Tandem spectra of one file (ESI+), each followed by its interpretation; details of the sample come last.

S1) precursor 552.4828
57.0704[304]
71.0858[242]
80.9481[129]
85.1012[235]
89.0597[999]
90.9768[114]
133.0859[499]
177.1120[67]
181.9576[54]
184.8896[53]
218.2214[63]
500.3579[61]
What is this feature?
Fragments: 85.1012 C6H13+, 71.0858 C5H11+, 57.0704 C4H9+. [M+NH4]+ of C30H62O7; a weak lead is CCCCCCCCCCCCCCCCCCOCCOCCOCCOCCOCCOCCO or something close to it. Likely class: Organooxygen compounds. Elutes at 9.1 min.
Possible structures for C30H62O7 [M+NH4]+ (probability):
- CCCCCCCCCCCCCCCCCCOCCOCCOCCOCCOCCOCCO (0.63)
- something else (0.37)

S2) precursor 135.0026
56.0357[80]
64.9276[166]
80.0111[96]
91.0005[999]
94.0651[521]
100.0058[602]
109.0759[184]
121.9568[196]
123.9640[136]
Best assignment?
Formula: undetermined. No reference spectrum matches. Elutes at 9.0 min.

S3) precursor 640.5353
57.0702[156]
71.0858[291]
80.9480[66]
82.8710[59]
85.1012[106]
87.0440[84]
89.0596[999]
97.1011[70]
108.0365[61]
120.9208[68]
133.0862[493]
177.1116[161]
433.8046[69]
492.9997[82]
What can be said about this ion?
Fragments: 85.1012 C6H13+, 71.0858 C5H11+, 57.0702 C4H9+. [M+NH4]+ of C34H70O9; a weak lead is CCCCCCCCCCCCCCCCCCOCCOCCOCCOCCOCCOCCOCCOCCO or something close to it. Likely class: Organooxygen compounds. Elutes at 9.0 min.
Possible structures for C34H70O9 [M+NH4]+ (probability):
- CCCCCCCCCCCCCCCCCCOCCOCCOCCOCCOCCOCCOCCOCCO (0.60)
- something else (0.40)

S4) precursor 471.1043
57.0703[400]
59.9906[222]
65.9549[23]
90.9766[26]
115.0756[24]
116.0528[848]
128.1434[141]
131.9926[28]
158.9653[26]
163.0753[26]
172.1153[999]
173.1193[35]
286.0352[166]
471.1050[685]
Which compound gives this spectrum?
Probably not a sample metabolite as such: aluminium adduct ion, AlC17H25O12Na+. Elutes at 9.2 min.

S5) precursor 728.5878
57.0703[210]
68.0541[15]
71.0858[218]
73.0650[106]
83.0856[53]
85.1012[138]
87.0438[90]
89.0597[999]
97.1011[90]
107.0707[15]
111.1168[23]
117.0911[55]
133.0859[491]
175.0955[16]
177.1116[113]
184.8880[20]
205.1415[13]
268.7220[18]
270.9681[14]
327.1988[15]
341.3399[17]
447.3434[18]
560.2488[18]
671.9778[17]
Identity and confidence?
Fragment formulas: 71.0858 C5H11+, 57.0703 C4H9+. [M+NH4]+ of C38H78O11; a weak lead is CCCCCCCCCCCCCCCCCCOCCOCCOCCOCCOCCOCCOCCOCCOCCOCCO or something close to it. Likely class: Organooxygen compounds. Elutes at 9.0 min.
Possible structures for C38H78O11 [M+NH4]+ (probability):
- CCCCCCCCCCCCCCCCCCOCCOCCOCCOCCOCCOCCOCCOCCOCCOCCO (0.69)
- something else (0.31)

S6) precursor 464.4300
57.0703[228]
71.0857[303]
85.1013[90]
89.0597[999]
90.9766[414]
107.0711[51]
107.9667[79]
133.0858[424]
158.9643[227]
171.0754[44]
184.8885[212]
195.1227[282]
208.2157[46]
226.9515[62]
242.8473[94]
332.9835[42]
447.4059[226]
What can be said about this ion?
Peaks explained: 195.1227 C8H19O5+, 71.0857 C5H11+. [M+NH4]+ of C26H54O5; a weak lead is 2-[2-[2-(2-octadecoxyethoxy)ethoxy]ethoxy]ethanol, CCCCCCCCCCCCCCCCCCOCCOCCOCCOCCO or something close to it. Likely class: Organooxygen compounds. Elutes at 9.1 min.
Possible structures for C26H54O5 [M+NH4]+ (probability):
- 2-[2-[2-(2-octadecoxyethoxy)ethoxy]ethoxy]ethanol, CCCCCCCCCCCCCCCCCCOCCOCCOCCOCCO (0.64)
- something else (0.36)

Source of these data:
Source: Mus musculus
Instrument: Q Exactive
Preparation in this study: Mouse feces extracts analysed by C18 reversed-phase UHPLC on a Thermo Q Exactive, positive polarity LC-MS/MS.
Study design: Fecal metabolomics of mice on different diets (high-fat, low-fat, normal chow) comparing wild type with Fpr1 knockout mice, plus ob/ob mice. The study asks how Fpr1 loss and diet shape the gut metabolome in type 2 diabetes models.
Material: feces
Medium: normal chow diet
Genotype: ob/ob leptin-deficient
Title: SEED - Fpr1
Keywords: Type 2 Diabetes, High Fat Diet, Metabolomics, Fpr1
